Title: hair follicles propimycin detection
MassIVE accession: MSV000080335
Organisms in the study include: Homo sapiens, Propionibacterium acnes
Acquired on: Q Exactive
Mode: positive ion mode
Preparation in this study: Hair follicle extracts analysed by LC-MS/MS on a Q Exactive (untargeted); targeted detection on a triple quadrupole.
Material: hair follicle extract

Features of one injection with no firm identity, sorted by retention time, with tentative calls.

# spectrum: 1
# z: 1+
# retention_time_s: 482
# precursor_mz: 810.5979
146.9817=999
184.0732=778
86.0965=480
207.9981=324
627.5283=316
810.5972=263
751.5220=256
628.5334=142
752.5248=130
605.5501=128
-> Ion formula C46H85NO8P+; adduct and structure open. Likely class: Glycerophospholipids. This scan alone may not settle the call. (p = 0.93).
Assigned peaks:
  86.0965 C5H12N+
  184.0732 C5H15NO4P+
  605.5501 C39H73O4+
  752.5248 C42H75NO8P+
  810.5972 precursor

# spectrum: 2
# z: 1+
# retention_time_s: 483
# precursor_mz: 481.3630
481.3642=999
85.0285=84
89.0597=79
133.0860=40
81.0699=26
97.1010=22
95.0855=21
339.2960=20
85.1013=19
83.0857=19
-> Tentative composition C30H50NaO3+. Another ion of the same compound would help confirm this. (p = 0.61).
Assigned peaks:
  81.0699 C6H9+
  83.0857 C6H11+
  85.0285 C4H5O2+
  85.1013 C6H13+
  95.0855 C7H11+
  97.1010 C7H13+
  481.3642 precursor

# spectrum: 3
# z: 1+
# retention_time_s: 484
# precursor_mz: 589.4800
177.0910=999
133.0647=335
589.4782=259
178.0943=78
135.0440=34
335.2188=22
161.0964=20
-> C35H66NaO5+; most likely C35H66O5 as [M+Na]+. No structure assigned. Likely class: Glycerolipids. (p = 0.96).
Assigned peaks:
  133.0647 C9H9O+
  177.0910 C11H13O2+
  589.4782 precursor

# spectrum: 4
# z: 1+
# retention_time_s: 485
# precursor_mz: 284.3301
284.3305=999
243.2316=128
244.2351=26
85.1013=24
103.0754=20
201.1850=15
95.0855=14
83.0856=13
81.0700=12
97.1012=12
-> Fragments with one fitting formula: 85.1013 C6H13+, 83.0856 C6H11+, 81.0700 C6H9+. No formula scored well. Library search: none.

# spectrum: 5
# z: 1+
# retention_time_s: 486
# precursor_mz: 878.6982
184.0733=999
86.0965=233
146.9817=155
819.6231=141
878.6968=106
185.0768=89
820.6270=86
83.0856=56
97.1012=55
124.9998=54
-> Probably PC O-44:5, C52H96NO7P, as [M+H]+. This scan alone may not settle the call. (p = 0.77).
Assigned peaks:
  83.0856 C6H11+
  86.0965 C5H12N+
  97.1012 C7H13+
  124.9998 C2H6O4P+
  184.0733 C5H15NO4P+
  819.6231 C49H88O7P+
  878.6968 precursor

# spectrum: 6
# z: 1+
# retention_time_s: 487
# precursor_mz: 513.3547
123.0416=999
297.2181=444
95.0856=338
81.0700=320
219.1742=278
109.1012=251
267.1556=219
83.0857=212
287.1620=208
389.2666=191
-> Tentative composition C30H50NaO5+. (p = 0.65).
Assigned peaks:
  81.0700 C6H9+
  83.0857 C6H11+
  95.0856 C7H11+
  109.1012 C8H13+
  123.0416 C5H8NaO2+
  219.1742 C15H23O+
  267.1556 C13H24NaO4+
  287.1620 C16H24NaO3+
  297.2181 C19H30NaO+

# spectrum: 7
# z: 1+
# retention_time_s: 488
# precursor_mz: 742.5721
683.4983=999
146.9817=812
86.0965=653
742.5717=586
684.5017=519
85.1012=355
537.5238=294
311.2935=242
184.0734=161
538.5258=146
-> C40H82NNaO7P+; most likely C40H82NO7P as [M+Na]+. No structure assigned. Likely class: Glycerophospholipids. (p = 0.76).
Assigned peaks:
  85.1012 C6H13+
  86.0965 C5H12N+
  146.9817 C2H5NaO4P+
  311.2935 C20H39O2+
  537.5238 C35H69O3+
  683.4983 C37H73NaO7P+
  742.5717 precursor

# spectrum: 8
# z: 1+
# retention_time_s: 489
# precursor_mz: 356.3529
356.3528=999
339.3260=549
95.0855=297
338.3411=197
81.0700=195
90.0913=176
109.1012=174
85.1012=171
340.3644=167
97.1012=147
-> Likely Arachidoyl Ethanolamide, CCCCCCCCCCCCCCCCCCCC(=O)NCCO or a close isomer (C22H45NO2, [M+H]+). (p = 0.82).
Assigned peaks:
  81.0700 C6H9+
  85.1012 C6H13+
  90.0913 C4H12NO+
  95.0855 C7H11+
  97.1012 C7H13+
  109.1012 C8H13+
  338.3411 C22H44NO+
  339.3260 C22H43O2+
  356.3528 precursor

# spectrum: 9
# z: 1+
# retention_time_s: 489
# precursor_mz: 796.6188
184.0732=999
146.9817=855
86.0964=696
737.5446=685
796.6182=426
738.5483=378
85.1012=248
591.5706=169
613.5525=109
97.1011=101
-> Tentative composition C44H88NNaO7P+. Likely class: Glycerophospholipids. (p = 0.85).
Assigned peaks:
  85.1012 C6H13+
  86.0964 C5H12N+
  97.1011 C7H13+
  146.9817 C2H5NaO4P+
  737.5446 C41H79NaO7P+
  796.6182 precursor

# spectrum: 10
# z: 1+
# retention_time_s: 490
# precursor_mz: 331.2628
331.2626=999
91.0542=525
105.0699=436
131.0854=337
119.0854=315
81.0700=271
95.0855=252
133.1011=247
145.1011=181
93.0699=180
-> C22H35O2+; most likely C22H34O2 as [M+H]+. No structure assigned. Likely class: Fatty Acyls. (p = 0.81).
Assigned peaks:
  81.0700 C6H9+
  91.0542 C7H7+
  93.0699 C7H9+
  95.0855 C7H11+
  105.0699 C8H9+
  119.0854 C9H11+
  131.0854 C10H11+
  133.1011 C10H13+
  145.1011 C11H13+
  331.2626 precursor

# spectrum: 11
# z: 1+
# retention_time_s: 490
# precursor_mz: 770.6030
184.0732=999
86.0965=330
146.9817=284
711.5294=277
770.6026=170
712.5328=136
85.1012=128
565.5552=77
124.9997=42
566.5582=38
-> Losses from the precursor: C3H9N to 711.5294. Fragments with one fitting formula: 86.0965 C5H12N+, 85.1012 C6H13+. No formula scored well. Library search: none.

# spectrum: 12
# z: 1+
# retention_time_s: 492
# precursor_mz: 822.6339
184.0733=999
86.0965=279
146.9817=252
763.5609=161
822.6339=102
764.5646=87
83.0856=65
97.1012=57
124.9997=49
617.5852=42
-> Probably PC O-40:5, C48H88NO7P, as [M+H]+. (p = 0.84).
Assigned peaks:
  83.0856 C6H11+
  86.0965 C5H12N+
  97.1012 C7H13+
  124.9997 C2H6O4P+
  184.0733 C5H15NO4P+
  617.5852 C41H77O3+
  763.5609 C45H80O7P+
  822.6339 precursor

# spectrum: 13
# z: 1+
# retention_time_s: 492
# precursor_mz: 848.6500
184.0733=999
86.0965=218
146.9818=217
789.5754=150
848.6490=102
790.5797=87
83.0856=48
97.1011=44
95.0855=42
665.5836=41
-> C50H91NO7P+; most likely C50H90NO7P as [M+H]+. No structure assigned. This scan alone may not settle the call. (p = 0.78).
Assigned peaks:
  83.0856 C6H11+
  86.0965 C5H12N+
  95.0855 C7H11+
  97.1011 C7H13+
  184.0733 C5H15NO4P+
  789.5754 C47H82O7P+
  848.6490 precursor

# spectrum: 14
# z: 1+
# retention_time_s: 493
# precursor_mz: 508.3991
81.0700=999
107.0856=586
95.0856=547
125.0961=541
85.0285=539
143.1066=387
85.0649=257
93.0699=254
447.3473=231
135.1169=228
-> C30H54NO5+; most likely C30H50O5 as [M+NH4]+. No structure assigned. Likely class: Prenol lipids. (p = 0.71).
Assigned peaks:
  81.0700 C6H9+
  85.0285 C4H5O2+
  85.0649 C5H9O+
  93.0699 C7H9+
  95.0856 C7H11+
  107.0856 C8H11+
  125.0961 C8H13O+
  143.1066 C8H15O2+
  447.3473 C28H47O4+

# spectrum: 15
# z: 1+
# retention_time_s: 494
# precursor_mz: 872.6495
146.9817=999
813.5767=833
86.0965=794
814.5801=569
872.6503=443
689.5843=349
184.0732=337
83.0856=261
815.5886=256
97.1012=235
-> Losses from the precursor: C3H9N to 813.5767. Fragments with one fitting formula: 97.1012 C7H13+, 86.0965 C5H12N+, 83.0856 C6H11+. No formula scored well. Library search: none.

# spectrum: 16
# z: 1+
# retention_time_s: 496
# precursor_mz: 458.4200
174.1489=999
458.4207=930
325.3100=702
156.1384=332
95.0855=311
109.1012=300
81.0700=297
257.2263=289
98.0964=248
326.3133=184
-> Tentative composition C27H56NO4+. (p = 0.70).
Assigned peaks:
  81.0700 C6H9+
  95.0855 C7H11+
  98.0964 C6H12N+
  109.1012 C8H13+
  156.1384 C9H18NO+
  174.1489 C9H20NO2+
  325.3100 C21H41O2+
  458.4207 precursor

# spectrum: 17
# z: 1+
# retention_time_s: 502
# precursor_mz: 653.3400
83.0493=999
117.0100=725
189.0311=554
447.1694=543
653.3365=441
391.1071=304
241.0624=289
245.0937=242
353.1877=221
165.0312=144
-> Fragments with one fitting formula: 83.0493 C5H7O+. No formula scored well. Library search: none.

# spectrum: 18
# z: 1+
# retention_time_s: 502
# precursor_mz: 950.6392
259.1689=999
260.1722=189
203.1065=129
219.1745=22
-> Tentative composition C56H88NO11+. (p = 0.51).
Assigned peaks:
  203.1065 C13H15O2+
  259.1689 C17H23O2+

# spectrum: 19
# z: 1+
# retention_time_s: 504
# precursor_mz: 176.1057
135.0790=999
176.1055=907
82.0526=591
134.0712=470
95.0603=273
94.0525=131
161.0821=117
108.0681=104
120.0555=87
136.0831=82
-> Fragments with one fitting formula: 134.0712 C7H8N3+, 120.0555 C6H6N3+. No formula scored well. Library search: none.

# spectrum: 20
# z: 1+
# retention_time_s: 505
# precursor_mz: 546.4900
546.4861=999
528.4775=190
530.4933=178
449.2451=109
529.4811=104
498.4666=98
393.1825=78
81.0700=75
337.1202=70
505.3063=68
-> Tentative composition C35H64NO3+. This scan alone may not settle the call.

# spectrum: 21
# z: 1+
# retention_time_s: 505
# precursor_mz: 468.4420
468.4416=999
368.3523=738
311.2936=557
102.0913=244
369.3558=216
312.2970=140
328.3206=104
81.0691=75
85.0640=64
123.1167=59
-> [M+H]+ of C29H57NO3; a weak lead is CCCCCCCCCCCCCCCCCC(=O)OCCN1C(C)(C)CC(O)CC1(C)C or something close to it. Likely class: Fatty Acyls. (p = 0.61).
Assigned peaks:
  81.0691 C6H9+
  85.0640 C5H9O+
  102.0913 C5H12NO+
  311.2936 C20H39O2+
  328.3206 C20H42NO2+
  368.3523 C23H46NO2+
  468.4416 precursor
Candidates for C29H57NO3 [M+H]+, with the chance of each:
  CCCCCCCCCCCCCCCCCC(=O)OCCN1C(C)(C)CC(O)CC1(C)C (0.61)
  none of these (0.39)

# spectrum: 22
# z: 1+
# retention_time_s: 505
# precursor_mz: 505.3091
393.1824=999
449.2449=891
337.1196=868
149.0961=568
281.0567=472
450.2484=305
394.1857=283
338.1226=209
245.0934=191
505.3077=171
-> Losses from the precursor: C4H8 to 449.2449. No formula scored well. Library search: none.

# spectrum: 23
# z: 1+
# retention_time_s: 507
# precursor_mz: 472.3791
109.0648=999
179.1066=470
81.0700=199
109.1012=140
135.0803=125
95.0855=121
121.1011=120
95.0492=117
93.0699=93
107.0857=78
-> C30H50NO3+; most likely C30H46O3 as [M+NH4]+. No structure assigned. (p = 0.87).
Assigned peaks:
  81.0700 C6H9+
  93.0699 C7H9+
  95.0492 C6H7O+
  95.0855 C7H11+
  107.0857 C8H11+
  109.0648 C7H9O+
  109.1012 C8H13+
  135.0803 C9H11O+
  179.1066 C11H15O2+

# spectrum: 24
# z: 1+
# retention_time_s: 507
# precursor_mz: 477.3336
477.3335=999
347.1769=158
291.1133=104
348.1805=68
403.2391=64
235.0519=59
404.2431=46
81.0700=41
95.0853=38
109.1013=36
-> Ion formula C30H46NaO3+; adduct and structure open. Another ion of the same compound would help confirm this.

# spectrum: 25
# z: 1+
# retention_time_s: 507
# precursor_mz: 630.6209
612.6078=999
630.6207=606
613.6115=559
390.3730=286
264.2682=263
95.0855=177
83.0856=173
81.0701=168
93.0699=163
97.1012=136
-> Tentative composition C42H80NO2+. This scan alone may not settle the call. (p = 0.62).
Assigned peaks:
  81.0701 C6H9+
  83.0856 C6H11+
  93.0699 C7H9+
  95.0855 C7H11+
  97.1012 C7H13+
  264.2682 C18H34N+
  390.3730 C26H48NO+
  612.6078 C42H78NO+
  630.6207 precursor

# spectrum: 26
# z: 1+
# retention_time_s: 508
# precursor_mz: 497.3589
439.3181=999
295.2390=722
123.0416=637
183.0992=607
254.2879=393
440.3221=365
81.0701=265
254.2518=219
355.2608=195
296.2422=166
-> C30H50NaO4+; most likely C30H50O4 as [M+Na]+. No structure assigned. This scan alone may not settle the call. (p = 0.80).
Assigned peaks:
  81.0701 C6H9+
  123.0416 C5H8NaO2+
  183.0992 C8H16NaO3+
  355.2608 C22H36NaO2+
  439.3181 C27H44NaO3+

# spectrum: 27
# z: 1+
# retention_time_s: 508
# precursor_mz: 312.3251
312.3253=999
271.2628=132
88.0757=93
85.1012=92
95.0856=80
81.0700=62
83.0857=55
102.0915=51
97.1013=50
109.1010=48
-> Tentative composition C20H42NO+. May be an in-source fragment. (p = 0.62).
Assigned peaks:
  81.0700 C6H9+
  83.0857 C6H11+
  85.1012 C6H13+
  88.0757 C4H10NO+
  95.0856 C7H11+
  97.1013 C7H13+
  102.0915 C5H12NO+
  109.1010 C8H13+
  312.3253 precursor

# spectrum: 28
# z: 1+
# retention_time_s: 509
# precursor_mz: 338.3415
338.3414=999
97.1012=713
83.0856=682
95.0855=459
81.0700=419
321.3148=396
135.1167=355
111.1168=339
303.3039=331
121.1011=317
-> C22H44NO+; most likely C22H43NO as [M+H]+. No structure assigned. Likely class: Fatty Acyls. (p = 0.98).
Assigned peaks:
  81.0700 C6H9+
  83.0856 C6H11+
  95.0855 C7H11+
  97.1012 C7H13+
  111.1168 C8H15+
  303.3039 C22H39+
  321.3148 C22H41O+
  338.3414 precursor

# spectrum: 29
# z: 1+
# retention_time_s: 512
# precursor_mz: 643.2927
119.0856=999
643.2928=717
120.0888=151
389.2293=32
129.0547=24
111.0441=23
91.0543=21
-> Tentatively CC(C)(C)c1ccc(OP2OCC3(CO2)COP(=O)(Oc2ccc(C(C)(C)C)cc2C(C)(C)C)OC3)c(C(C)(C)C)c1 (C33H50O7P2, [M+Na]+). Another ion of the same compound would help confirm this. (p = 0.50).
Assigned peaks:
  119.0856 C9H11+
  643.2928 precursor

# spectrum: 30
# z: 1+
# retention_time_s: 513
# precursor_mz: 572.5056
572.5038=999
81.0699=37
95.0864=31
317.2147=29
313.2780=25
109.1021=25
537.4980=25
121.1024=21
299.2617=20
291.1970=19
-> Fragments with one fitting formula: 109.1021 C8H13+, 95.0864 C7H11+, 81.0699 C6H9+. No formula scored well. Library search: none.
